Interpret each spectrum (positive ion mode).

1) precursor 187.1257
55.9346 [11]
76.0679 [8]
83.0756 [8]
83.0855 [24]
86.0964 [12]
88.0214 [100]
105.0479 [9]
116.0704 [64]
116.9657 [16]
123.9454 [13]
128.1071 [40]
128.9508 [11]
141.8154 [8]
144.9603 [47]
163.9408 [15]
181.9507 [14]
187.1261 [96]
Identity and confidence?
Best ion formula, uncertain: C9H19N2S+. The call may need more than this one scan. Retention time: 217 s.

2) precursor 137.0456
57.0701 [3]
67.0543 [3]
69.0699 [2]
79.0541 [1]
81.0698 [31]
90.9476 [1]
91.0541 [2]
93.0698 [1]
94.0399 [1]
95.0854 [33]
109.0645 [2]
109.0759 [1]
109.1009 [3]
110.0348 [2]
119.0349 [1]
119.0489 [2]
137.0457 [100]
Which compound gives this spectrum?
Likely formula C5H4N4O ([M+H]+, ion C5H5N4O+). Retention time: 212 s.

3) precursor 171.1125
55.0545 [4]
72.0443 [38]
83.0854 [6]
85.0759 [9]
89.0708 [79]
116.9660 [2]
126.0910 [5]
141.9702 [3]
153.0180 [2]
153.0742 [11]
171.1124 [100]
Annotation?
Likely formula C8H14N2O2 ([M+H]+, ion C8H15N2O2+). Estimated probability 0.75. Retention time: 214 s.
Annotated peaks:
55.0545 C4H7+
72.0443 C3H6NO+
83.0854 C6H11+
85.0759 C4H9N2+
89.0708 C3H9N2O+
126.0910 C7H12NO+
171.1124 C8H15N2O2+ (precursor)

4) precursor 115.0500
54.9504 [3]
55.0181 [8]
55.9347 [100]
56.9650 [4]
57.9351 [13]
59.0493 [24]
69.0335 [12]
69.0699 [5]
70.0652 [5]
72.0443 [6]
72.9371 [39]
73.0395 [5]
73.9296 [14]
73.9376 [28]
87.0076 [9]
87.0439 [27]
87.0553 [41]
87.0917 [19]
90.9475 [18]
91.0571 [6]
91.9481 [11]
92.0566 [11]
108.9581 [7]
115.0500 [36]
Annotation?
Likely formula C4H6N2O2 ([M+H]+, ion C4H7N2O2+). Some main peaks are unassigned, so the spectrum may be mixed. Retention time: 210 s.

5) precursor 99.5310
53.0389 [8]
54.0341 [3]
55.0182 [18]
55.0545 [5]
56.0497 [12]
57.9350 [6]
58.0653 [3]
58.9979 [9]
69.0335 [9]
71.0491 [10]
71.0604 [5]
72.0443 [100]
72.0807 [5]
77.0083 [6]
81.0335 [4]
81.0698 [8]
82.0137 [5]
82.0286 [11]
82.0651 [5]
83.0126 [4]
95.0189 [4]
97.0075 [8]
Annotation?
No confident formula. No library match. Retention time: 216 s.

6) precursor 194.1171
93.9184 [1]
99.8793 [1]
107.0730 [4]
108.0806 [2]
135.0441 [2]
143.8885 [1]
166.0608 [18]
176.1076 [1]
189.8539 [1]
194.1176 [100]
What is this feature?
Best ion formula, uncertain: C11H16NO2+. Retention time: 212 s.

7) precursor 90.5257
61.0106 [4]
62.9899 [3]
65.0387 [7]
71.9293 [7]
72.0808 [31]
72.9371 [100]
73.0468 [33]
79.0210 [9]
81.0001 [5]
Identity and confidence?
No confident formula. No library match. Retention time: 216 s.

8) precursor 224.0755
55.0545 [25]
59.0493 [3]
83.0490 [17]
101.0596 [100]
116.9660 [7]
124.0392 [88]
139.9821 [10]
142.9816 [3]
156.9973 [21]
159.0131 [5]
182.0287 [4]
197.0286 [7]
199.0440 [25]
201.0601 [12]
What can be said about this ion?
Fragments with one fitting formula: 124.0392 C6H6NO2+, 83.0490 C5H7O+, 55.0545 C4H7+. No confident formula. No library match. Retention time: 216 s.

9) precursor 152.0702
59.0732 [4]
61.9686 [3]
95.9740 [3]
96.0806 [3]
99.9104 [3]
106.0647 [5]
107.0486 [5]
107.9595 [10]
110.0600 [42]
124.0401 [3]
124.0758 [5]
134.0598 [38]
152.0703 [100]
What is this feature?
The ion is C8H10NO2+. This scan alone may not settle the call. Estimated probability 0.98. Retention time: 215 s.
Annotated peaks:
96.0806 C6H10N+
106.0647 C7H8N+
107.0486 C7H7O+
110.0600 C6H8NO+
124.0401 C6H6NO2+
124.0758 C7H10NO+
134.0598 C8H8NO+
152.0703 C8H10NO2+ (precursor)

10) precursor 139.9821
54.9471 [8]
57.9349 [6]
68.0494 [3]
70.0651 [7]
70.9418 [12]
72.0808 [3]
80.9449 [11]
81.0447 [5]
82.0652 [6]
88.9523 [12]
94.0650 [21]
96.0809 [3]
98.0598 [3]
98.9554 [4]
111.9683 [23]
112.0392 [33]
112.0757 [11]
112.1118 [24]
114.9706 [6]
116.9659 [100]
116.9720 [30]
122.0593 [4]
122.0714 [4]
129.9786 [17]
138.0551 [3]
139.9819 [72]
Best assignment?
Likely inorganic or metal-containing ion. Estimated probability 0.80. Retention time: 214 s.

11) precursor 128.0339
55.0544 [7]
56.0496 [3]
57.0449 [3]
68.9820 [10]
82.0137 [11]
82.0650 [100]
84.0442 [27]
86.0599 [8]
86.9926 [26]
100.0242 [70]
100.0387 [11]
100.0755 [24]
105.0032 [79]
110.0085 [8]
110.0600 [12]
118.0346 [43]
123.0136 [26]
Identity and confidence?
Best ion formula, uncertain: C5H6NO3+. The call may need more than this one scan. Some main peaks are unassigned, so the spectrum may be mixed. Retention time: 212 s.

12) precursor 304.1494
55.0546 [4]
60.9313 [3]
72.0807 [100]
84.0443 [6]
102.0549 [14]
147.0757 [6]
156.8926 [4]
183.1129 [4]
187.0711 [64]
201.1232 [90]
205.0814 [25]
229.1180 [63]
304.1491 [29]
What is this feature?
[M+H]+ of C12H21N3O6; a weak lead is Val-Glu-Gly, CC(C)C(N)C(=O)NC(CCC(=O)O)C(=O)NCC(=O)O or something close to it. Class: Polypeptides. Estimated probability 0.68. Retention time: 212 s.
Annotated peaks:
72.0807 C4H10N+
84.0443 C4H6NO+
102.0549 C4H8NO2+
147.0757 C5H11N2O3+
187.0711 C7H11N2O4+
201.1232 C9H17N2O3+
205.0814 C7H13N2O5+
229.1180 C10H17N2O4+
304.1491 C12H22N3O6+ (precursor)
Candidates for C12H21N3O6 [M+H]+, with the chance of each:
Val-Glu-Gly, CC(C)C(N)C(=O)NC(CCC(=O)O)C(=O)NCC(=O)O: 0.68
not listed: 0.32

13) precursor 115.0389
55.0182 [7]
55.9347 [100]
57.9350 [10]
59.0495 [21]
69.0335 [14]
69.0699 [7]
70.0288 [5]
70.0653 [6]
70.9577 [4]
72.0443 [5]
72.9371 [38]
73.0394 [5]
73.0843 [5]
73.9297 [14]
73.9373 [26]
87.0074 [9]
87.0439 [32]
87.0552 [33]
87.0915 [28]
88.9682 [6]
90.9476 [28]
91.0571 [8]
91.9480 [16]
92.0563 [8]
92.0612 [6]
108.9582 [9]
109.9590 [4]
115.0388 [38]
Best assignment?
The ion is C5H7O3+. This scan alone may not settle the call. Some main peaks are unassigned, so the spectrum may be mixed. Retention time: 215 s.

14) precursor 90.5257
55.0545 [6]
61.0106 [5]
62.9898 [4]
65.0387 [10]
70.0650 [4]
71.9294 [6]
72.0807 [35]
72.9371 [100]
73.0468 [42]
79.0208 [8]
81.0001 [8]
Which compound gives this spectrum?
No confident formula. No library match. Retention time: 210 s.

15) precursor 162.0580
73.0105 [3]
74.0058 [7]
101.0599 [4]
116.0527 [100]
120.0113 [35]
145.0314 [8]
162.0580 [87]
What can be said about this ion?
Tentatively S-allyl-L-cysteine, C=CCSCC(N)C(=O)O (C6H11NO2S, [M+H]+). Estimated probability 0.58. Retention time: 215 s.
Annotated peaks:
74.0058 C2H4NS+
116.0527 C5H10NS+
120.0113 C3H6NO2S+
145.0314 C6H9O2S+
162.0580 C6H12NO2S+ (precursor)
Candidates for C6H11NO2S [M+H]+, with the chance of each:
S-allyl-L-cysteine, C=CCSCC(N)C(=O)O: 0.58
6-methylthiomorpholine-3-carboxylic acid, CC1CNC(C(=O)O)CS1: 0.05
5-methylthiomorpholine-3-carboxylic acid, CC1CSCC(C(=O)O)N1: 0.03
not listed: 0.34

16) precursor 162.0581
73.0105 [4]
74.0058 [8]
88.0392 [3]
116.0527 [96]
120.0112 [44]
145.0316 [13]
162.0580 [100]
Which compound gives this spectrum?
Tentatively S-allyl-L-cysteine, C=CCSCC(N)C(=O)O (C6H11NO2S, [M+H]+). Estimated probability 0.58. Retention time: 208 s.
Annotated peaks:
73.0105 C3H5S+
74.0058 C2H4NS+
116.0527 C5H10NS+
120.0112 C3H6NO2S+
145.0316 C6H9O2S+
162.0580 C6H12NO2S+ (precursor)
Candidates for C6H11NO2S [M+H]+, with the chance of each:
S-allyl-L-cysteine, C=CCSCC(N)C(=O)O: 0.58
6-methylthiomorpholine-3-carboxylic acid, CC1CNC(C(=O)O)CS1: 0.05
5-methylthiomorpholine-3-carboxylic acid, CC1CSCC(C(=O)O)N1: 0.03
not listed: 0.34

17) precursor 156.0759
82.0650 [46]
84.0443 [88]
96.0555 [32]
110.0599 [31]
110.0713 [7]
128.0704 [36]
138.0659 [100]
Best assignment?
Likely formula C6H9N3O2 ([M+H]+, ion C6H10N3O2+). Estimated probability 0.71. Retention time: 212 s.
Annotated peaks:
82.0650 C5H8N+
84.0443 C4H6NO+
96.0555 C4H6N3+
110.0713 C5H8N3+
138.0659 C6H8N3O+

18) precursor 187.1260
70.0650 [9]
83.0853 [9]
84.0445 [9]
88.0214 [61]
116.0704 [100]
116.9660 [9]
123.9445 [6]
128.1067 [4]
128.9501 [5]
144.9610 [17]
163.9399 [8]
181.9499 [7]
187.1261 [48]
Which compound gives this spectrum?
Best ion formula, uncertain: C9H19N2S+. The call may need more than this one scan. Retention time: 210 s.

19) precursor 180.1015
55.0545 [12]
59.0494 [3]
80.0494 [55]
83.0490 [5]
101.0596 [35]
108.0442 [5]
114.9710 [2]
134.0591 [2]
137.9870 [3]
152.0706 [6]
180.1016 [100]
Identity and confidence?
[M]+ of C10H14NO2, probably carboxybutylpyridinium, O=C(O)CCCC[n+]1ccccc1. Estimated probability 0.75. Retention time: 209 s.
Annotated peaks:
55.0545 C4H7+
59.0494 C3H7O+
80.0494 C5H6N+
83.0490 C5H7O+
101.0596 C5H9O2+ (*CCCCC(=O)O)
108.0442 C6H6NO+
134.0591 C8H8NO+
152.0706 C8H10NO2+
180.1016 C10H14NO2+ (precursor)
Candidates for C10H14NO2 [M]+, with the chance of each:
carboxybutylpyridinium, O=C(O)CCCC[n+]1ccccc1: 0.75
not listed: 0.25

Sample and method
Organism or sample type: Homo sapiens
Preparation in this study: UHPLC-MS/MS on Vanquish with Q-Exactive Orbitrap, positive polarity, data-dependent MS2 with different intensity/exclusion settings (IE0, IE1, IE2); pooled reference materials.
Run details: material: stool; extract: wet; treatment: vegan diet; method: LC-MS/MS positive, data-dependent MS2 setting IE2
Dataset: Metabolomic Profiling of Biological Reference Materials using a Multi-Platform High Resolution Mass Spectrometric Approach
